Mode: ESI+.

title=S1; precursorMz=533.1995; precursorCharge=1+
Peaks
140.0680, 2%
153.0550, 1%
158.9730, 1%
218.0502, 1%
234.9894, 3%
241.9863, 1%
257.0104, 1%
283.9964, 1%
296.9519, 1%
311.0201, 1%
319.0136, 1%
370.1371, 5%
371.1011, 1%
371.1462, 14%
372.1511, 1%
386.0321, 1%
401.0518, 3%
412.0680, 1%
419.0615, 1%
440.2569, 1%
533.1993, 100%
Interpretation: Losses from the precursor: C6H10O5 to 371.1462. C25H34NaO11+; most likely C25H34O11 as [M+Na]+. No structure assigned. A better scan would help confirm this. Retention 2.2 min.
Ranked candidates for C25H34O11 [M+Na]+: COc1cc(CCc2cc(OC)c(OC3OC(CO)C(O)C(O)C3O)c(OC)c2)cc(OC)c1OC (0.13); COc1cc(CCCc2c(OC)cc(O)c(OC)c2OC)ccc1OC1OC(CO)C(O)C(O)C1O (0.07); other (0.80)

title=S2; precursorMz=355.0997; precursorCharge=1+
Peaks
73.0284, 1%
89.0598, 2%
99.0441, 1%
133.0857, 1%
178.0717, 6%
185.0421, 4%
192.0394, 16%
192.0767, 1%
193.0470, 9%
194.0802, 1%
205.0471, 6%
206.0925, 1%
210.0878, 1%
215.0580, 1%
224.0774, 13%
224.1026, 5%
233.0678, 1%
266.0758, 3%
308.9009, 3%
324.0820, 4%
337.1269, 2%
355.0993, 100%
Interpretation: Losses from the precursor: C6H10O5 to 193.0470. Peaks explained: 205.0471 C9H10NaO4+, 193.0470 C8H10NaO4+, 185.0421 C6H10NaO5+. [M+Na]+ of C14H20O9; a weak lead is Leonuriside A, COc1cc(O)cc(OC)c1OC1OC(CO)C(O)C(O)C1O or something close to it. Class: Organooxygen compounds. Retention 0.5 min.
Ranked candidates for C14H20O9 [M+Na]+: Leonuriside A, COc1cc(O)cc(OC)c1OC1OC(CO)C(O)C(O)C1O (0.08); Koaburaside, COc1cc(OC2OC(CO)C(O)C(O)C2O)cc(OC)c1O (0.06); other (0.86)

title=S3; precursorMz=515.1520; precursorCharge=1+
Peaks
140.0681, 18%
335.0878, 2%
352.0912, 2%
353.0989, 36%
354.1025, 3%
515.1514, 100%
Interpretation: Losses from the precursor: C6H10O5 to 353.0989. Fragments: 353.0989 C18H18NaO6+, 335.0878 C18H16NaO5+. C24H28NaO11+; most likely C24H28O11 as [M+Na]+. No structure assigned. Retention 2.0 min.

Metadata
Source given for the study: built environment
Acquired on: Q Exactive
Study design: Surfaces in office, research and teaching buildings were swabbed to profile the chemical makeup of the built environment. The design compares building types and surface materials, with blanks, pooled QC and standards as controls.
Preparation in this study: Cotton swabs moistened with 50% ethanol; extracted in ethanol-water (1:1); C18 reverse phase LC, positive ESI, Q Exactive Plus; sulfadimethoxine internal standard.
Extract: 50% ethanol
Method: C18 positive ESI Q Exactive Plus
Project: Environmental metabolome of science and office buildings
